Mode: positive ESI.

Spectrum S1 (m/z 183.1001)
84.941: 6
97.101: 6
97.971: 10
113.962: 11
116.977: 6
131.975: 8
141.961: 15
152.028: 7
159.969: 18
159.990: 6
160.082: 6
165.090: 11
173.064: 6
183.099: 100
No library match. Formula: undetermined. Losses from the precursor: H2O to 165.090. Small ions: 97.101 C7H13+. It comes off at 0.9 min.

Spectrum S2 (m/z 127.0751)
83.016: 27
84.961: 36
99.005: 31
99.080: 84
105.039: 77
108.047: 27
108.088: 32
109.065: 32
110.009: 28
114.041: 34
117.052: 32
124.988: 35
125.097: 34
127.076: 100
Likely formula C7H10O2 ([M+H]+, ion C7H11O2+). It comes off at 1.1 min.

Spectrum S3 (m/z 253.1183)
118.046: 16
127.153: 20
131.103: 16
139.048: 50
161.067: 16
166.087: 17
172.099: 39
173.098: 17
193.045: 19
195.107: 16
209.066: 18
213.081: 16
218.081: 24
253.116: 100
Ion formula probably C12H17N2O4+. This scan alone may not settle the call. Some main peaks are unassigned, so the spectrum may be mixed. It comes off at 1.0 min.

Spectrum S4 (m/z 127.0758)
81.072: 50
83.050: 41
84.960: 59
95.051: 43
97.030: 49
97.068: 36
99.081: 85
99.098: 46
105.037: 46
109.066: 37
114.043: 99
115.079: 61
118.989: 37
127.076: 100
Likely formula C7H10O2 ([M+H]+, ion C7H11O2+). Some main peaks are unassigned, so the spectrum may be mixed. It comes off at 1.2 min.

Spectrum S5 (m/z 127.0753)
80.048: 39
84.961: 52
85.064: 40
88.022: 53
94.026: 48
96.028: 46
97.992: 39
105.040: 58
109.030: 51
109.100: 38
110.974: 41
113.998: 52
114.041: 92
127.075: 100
Ion formula probably C7H11O2+. This scan alone may not settle the call. Some main peaks are unassigned, so the spectrum may be mixed. It comes off at 1.1 min.

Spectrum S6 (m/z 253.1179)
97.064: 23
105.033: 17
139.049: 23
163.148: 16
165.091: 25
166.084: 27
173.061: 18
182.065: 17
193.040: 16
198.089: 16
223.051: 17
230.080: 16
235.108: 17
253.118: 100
Ion formula probably C12H17N2O4+. This scan alone may not settle the call. Some main peaks are unassigned, so the spectrum may be mixed. It comes off at 1.1 min.

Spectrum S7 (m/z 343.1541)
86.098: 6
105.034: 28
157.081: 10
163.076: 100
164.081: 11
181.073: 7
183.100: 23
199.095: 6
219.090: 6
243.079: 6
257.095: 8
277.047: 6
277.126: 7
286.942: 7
[M+H]+ of C20H22O5; probably Di(propylene glycol) dibenzoate, CC(COCC(C)OC(=O)c1ccccc1)OC(=O)c1ccccc1 or a near isomer. Confidence 0.74. It comes off at 0.9 min.
Peak formulas, by exact mass: 105.034 = C7H5O+; 163.076 = C10H11O2+; 183.100 = C10H15O3+; 243.079 = C18H11O+; 257.095 = C19H13O+ loss of CH10O4
Possible structures for C20H22O5 [M+H]+ (probability): Di(propylene glycol) dibenzoate, CC(COCC(C)OC(=O)c1ccccc1)OC(=O)c1ccccc1: 0.43; 2-(2-benzoyloxypropoxy)propyl benzoate, CC(COC(=O)c1ccccc1)OCC(C)OC(=O)c1ccccc1: 0.06; 3-(3-benzoyloxypropoxy)propyl benzoate, O=C(OCCCOCCCOC(=O)c1ccccc1)c1ccccc1: 0.06; other: 0.45

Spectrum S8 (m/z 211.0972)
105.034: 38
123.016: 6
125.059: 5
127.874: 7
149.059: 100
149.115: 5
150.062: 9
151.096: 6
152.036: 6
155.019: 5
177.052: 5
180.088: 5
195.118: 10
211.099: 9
Likely formula C11H14O4 ([M+H]+, ion C11H15O4+). Confidence 0.85. It comes off at 0.9 min.
Peak formulas, by exact mass: 105.034 = C7H5O+; 125.059 = C7H9O2+ loss of C4H6O2; 149.059 = C9H9O2+ loss of C2H6O2; 211.099 = C11H15O4+ precursor
Possible structures for C11H14O4 [M+H]+ (probability): 2-(2-Hydroxyethoxy)ethyl benzoate, O=C(OCCOCCO)c1ccccc1: 0.45; other: 0.55

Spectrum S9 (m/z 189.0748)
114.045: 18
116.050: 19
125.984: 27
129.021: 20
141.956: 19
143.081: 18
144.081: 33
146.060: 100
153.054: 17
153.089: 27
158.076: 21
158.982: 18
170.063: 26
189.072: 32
Ion formula probably C11H10NO2+. What was isolated is the M+1 isotope of that ion. It comes off at 1.2 min.

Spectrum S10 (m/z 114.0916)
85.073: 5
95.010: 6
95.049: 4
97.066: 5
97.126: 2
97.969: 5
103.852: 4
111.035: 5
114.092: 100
Ion formula probably C6H12NO+. It comes off at 1.1 min.

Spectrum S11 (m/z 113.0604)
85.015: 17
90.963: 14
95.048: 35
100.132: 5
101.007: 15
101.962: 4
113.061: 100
Likely formula C6H8O2 ([M+H]+, ion C6H9O2+). It comes off at 1.1 min.

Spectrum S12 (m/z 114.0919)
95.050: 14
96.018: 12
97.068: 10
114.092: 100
The ion is C6H12NO+. It comes off at 1.0 min.

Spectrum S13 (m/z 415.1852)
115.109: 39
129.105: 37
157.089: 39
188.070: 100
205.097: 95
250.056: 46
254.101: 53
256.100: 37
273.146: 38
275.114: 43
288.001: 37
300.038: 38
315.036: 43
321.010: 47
Ion formula probably C22H27N2O6+. This scan alone may not settle the call. Confidence 0.77. It comes off at 1.2 min.
Peak formulas, by exact mass: 188.070 = C11H10NO2+; 205.097 = C11H13N2O2+; 254.101 = C12H16NO5+; 273.146 = C12H21N2O5+

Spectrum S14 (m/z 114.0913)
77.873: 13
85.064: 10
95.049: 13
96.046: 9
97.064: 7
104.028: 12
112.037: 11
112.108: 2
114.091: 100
Ion formula probably C6H12NO+. It comes off at 0.9 min.

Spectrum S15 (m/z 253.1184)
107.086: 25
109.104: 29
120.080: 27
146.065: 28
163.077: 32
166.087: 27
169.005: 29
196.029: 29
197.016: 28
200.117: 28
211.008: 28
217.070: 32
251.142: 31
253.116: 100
Ion formula probably C12H17N2O4+. This scan alone may not settle the call. Some main peaks are unassigned, so the spectrum may be mixed. It comes off at 1.2 min.

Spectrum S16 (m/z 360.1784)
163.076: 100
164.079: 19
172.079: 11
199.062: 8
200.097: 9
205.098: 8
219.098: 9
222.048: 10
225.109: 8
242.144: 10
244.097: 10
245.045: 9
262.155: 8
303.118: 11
Ion formula probably C20H26NO5+. This scan alone may not settle the call. Confidence 0.74. It comes off at 1.2 min.
Peak formulas, by exact mass: 163.076 = C10H11O2+; 199.062 = C9H11O5+; 244.097 = C14H14NO3+; 245.045 = C13H9O5+

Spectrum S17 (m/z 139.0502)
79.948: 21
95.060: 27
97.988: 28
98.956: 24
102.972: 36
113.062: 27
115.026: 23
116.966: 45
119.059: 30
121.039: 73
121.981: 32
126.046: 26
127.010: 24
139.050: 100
Likely formula C6H6N2O2 ([M+H]+, ion C6H7N2O2+). Some main peaks are unassigned, so the spectrum may be mixed. It comes off at 1.0 min.

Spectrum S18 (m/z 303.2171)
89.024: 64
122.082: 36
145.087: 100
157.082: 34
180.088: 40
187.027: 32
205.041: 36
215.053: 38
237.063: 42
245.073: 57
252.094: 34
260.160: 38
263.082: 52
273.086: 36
Ion formula probably C16H31O5+. Some main peaks are unassigned, so the spectrum may be mixed. It comes off at 1.2 min.

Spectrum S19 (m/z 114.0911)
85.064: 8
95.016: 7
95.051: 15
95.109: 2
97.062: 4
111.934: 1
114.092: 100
Ion formula probably C6H12NO+. It comes off at 1.0 min.

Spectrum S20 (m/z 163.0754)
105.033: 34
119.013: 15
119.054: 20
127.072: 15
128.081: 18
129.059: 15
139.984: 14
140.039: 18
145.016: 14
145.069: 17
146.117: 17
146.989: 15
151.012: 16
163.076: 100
Likely formula C10H10O2 ([M+H]+, ion C10H11O2+). Some main peaks are unassigned, so the spectrum may be mixed. It comes off at 0.9 min.

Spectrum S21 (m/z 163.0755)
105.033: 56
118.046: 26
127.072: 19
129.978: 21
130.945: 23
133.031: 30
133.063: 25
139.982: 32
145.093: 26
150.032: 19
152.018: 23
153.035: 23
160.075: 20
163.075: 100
Ion formula probably C10H11O2+. Possibly formed in the source. Some main peaks are unassigned, so the spectrum may be mixed. It comes off at 0.9 min.

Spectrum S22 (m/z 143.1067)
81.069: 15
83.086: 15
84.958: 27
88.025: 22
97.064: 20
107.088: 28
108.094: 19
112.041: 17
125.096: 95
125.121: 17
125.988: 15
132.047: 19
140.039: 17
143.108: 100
The ion is C8H15O2+. It comes off at 0.9 min.

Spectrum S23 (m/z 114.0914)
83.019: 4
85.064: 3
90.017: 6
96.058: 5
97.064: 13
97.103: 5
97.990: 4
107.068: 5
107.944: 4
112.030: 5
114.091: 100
Ion formula probably C6H12NO+. It comes off at 1.2 min.

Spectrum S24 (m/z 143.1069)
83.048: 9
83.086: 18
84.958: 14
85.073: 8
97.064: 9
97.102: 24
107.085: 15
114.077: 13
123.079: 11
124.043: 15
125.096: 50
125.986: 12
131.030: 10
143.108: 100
The ion is C8H15O2+. It comes off at 1.0 min.

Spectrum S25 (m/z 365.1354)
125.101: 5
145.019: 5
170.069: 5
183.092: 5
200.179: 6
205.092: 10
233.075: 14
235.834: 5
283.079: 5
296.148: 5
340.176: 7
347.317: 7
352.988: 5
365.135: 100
Ion formula probably C20H22NaO5+. This ion alone may not settle the call. It comes off at 0.9 min.

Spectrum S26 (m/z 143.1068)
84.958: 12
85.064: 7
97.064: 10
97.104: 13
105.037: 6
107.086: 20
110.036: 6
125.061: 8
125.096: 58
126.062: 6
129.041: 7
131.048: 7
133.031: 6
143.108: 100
Likely formula C8H14O2 ([M+H]+, ion C8H15O2+). Confidence 0.72. It comes off at 1.0 min.
Peak formulas, by exact mass: 85.064 = C5H9O+ loss of C3H6O; 97.064 = C6H9O+ loss of C2H6O; 107.086 = C8H11+ loss of 2 H2O; 125.096 = C8H13O+ loss of H2O; 143.108 = C8H15O2+ precursor
Possible structures for C8H14O2 [M+H]+ (probability): CCCC1CCCC(=O)O1: 0.23; 4,6-dimethyloxepan-2-one, CC1COC(=O)CC(C)C1: 0.14; 5,7-dimethyloxepan-2-one, CC1CCC(=O)OC(C)C1: 0.10; gamma-Octanolactone, CCCCC1CCC(=O)O1: 0.05; 7-ethyloxepan-2-one, CCC1CCCCC(=O)O1: 0.03; other: 0.45

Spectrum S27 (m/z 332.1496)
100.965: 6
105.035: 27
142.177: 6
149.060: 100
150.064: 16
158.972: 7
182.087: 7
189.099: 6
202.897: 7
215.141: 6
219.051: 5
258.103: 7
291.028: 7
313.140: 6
Ion formula probably C18H22NO5+. Confidence 0.80. It comes off at 0.9 min.
Peak formulas, by exact mass: 149.060 = C9H9O2+

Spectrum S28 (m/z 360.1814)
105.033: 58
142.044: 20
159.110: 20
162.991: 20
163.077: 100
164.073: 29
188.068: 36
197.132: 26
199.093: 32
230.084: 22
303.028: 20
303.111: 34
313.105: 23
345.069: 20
Ion formula probably C20H26NO5+. Some main peaks are unassigned, so the spectrum may be mixed. It comes off at 1.2 min.

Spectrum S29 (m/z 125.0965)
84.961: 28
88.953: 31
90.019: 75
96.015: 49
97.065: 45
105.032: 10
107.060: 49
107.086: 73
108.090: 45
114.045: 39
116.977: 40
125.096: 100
Ion formula probably C8H13O+. It comes off at 1.0 min.

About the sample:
Source: Homo sapiens
MS platform: maXis (Bruker Daltonics maXis series)
Preparation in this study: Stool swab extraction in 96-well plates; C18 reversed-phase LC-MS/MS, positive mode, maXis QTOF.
Material: human stool
Study: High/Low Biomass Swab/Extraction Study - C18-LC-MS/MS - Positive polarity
